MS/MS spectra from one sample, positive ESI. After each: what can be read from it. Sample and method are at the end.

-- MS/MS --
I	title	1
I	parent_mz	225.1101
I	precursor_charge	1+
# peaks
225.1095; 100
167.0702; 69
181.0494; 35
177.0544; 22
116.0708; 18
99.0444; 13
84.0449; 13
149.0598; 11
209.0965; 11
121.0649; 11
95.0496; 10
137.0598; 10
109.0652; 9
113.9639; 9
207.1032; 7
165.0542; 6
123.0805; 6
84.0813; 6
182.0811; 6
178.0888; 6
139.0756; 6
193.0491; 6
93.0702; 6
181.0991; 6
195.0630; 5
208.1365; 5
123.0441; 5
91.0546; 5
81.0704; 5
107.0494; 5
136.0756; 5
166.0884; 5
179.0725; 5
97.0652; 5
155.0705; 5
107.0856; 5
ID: Best ion formula, uncertain: C10H18NaO4+. A better scan would help confirm this. Elutes at 0.6 min.

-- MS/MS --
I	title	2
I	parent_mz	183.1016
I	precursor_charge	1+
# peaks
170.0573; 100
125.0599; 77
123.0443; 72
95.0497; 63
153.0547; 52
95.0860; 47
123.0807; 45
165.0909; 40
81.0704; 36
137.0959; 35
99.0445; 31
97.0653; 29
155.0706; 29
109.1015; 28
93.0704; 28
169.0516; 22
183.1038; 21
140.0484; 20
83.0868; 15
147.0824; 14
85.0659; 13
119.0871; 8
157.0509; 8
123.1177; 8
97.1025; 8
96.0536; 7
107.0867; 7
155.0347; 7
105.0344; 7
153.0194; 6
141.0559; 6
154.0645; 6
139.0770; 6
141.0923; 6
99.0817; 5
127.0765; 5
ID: C10H15O3+; most likely C10H14O3 as [M+H]+. No structure assigned. Elutes at 0.5 min.
Assigned peaks: 183.1038 precursor | 165.0909 C10H13O2+ loss of H2O | 155.0706 C8H11O3+ loss of C2H4 | 153.0547 C8H9O3+ loss of C2H6 | 137.0959 C9H13O+ loss of CH2O2 | 125.0599 C7H9O2+ loss of C3H6O | 123.0443 C7H7O2+ loss of C3H8O | 109.1015 C8H13+ loss of C2H2O3 | 105.0344 C7H5O+ loss of C3H10O2 | 99.0445 C5H7O2+ loss of C5H8O | 97.0653 C6H9O+ loss of C4H6O2 | 95.0860 C7H11+ loss of C3H4O3 | 95.0497 C6H7O+ loss of C4H8O2 | 93.0704 C7H9+ loss of C3H6O3 | 81.0704 C6H9+ loss of C4H6O3

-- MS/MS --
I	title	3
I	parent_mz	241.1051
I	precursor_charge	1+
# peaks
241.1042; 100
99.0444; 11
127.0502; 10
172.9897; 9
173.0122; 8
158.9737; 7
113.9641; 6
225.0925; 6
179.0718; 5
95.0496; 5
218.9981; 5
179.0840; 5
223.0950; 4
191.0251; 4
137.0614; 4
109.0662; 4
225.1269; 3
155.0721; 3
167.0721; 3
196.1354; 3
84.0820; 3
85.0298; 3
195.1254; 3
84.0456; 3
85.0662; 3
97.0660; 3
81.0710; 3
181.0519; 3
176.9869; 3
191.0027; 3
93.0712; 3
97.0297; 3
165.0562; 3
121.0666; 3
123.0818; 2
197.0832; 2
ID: Precursor loses H2O to 223.0950. Fragments with one fitting formula: 99.0444 C5H7O2+. Elutes at 0.5 min.

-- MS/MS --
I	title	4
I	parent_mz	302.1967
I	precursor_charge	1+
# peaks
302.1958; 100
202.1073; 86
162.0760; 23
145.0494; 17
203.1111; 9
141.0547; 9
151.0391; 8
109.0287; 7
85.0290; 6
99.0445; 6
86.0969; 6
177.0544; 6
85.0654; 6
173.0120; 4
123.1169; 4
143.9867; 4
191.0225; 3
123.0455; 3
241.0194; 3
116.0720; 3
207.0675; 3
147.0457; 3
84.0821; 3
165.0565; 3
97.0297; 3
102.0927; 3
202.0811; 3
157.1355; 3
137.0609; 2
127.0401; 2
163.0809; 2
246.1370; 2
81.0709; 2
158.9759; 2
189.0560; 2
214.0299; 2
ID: [M+H]+ of C15H27NO5; best candidate, uncertain: CC1(C)CC(OC(=O)CCC(=O)O)CC(C)(C)N1CCO. A better scan would help confirm this. Elutes at 0.6 min.
Chance of each structure for C15H27NO5 [M+H]+: CC1(C)CC(OC(=O)CCC(=O)O)CC(C)(C)N1CCO: 62% | not listed: 38%
Assigned peaks: 302.1958 precursor | 202.1073 C9H16NO4+ loss of C6H12O | 162.0760 C6H12NO4+ loss of C9H16O | 151.0391 C8H7O3+ loss of C7H21NO2 | 145.0494 C6H9O4+ loss of C9H19NO | 141.0547 C7H9O3+ loss of C8H19NO2 | 123.1169 C9H15+ loss of C6H13NO5 | 109.0287 C6H5O2+ loss of C9H23NO3 | 99.0445 C5H7O2+ | 86.0969 C5H12N+ | 85.0654 C5H9O+ | 85.0290 C4H5O2+

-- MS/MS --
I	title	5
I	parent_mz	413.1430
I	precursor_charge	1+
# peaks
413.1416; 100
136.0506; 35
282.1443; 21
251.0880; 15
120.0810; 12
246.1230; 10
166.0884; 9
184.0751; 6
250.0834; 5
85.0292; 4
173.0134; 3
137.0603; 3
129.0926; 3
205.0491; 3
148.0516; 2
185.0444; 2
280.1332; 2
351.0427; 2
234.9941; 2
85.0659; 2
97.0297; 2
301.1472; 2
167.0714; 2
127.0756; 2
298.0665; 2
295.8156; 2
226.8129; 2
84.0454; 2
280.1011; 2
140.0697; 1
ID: Fragments with one fitting formula: 137.0603 C8H9O2+, 120.0810 C8H10N+, 85.0292 C4H5O2+. Possible markers: 120.0810 (phenylalanine immonium). Elutes at 0.6 min.

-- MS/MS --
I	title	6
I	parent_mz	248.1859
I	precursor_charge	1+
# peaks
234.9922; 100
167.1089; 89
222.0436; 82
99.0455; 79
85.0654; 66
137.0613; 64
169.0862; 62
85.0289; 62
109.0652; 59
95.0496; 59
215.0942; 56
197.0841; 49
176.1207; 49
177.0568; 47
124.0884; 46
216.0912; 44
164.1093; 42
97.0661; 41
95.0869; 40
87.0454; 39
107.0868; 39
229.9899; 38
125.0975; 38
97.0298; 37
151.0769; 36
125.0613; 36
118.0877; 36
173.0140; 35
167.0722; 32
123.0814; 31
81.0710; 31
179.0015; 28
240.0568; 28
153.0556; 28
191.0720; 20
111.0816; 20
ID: Best ion formula, uncertain: C12H26NO4+. A better scan would help confirm this. Much of the strong signal is not assigned to this ion. Elutes at 0.6 min.

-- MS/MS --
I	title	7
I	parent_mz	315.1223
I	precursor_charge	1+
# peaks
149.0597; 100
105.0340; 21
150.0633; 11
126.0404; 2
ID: [M+H]+ of C18H18O5; probably Diethylene glycol dibenzoate, O=C(OCCOCCOC(=O)c1ccccc1)c1ccccc1 or a near isomer. Elutes at 0.5 min.
Chance of each structure for C18H18O5 [M+H]+: Diethylene glycol dibenzoate, O=C(OCCOCCOC(=O)c1ccccc1)c1ccccc1: 42% | not listed: 58%
Assigned peaks: 149.0597 C9H9O2+ loss of C9H10O3 | 105.0340 C7H5O+

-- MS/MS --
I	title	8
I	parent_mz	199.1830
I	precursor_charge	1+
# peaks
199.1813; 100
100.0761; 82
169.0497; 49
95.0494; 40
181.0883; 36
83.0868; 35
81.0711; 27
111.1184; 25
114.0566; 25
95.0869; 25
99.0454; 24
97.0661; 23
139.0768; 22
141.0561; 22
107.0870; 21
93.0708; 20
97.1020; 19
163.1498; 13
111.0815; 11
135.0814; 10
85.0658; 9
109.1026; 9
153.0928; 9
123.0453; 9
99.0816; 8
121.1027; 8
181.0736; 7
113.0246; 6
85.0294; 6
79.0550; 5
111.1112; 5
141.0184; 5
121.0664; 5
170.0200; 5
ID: Fragments with one fitting formula: 97.1020 C7H13+. Elutes at 0.5 min.

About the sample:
Listed for the study as a whole: Homo sapiens, environmental samples
Mass spectrometer: Orbitrap (Q-Exactive)
Study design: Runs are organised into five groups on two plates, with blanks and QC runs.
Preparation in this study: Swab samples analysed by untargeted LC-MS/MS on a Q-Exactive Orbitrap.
Material: swab
MassIVE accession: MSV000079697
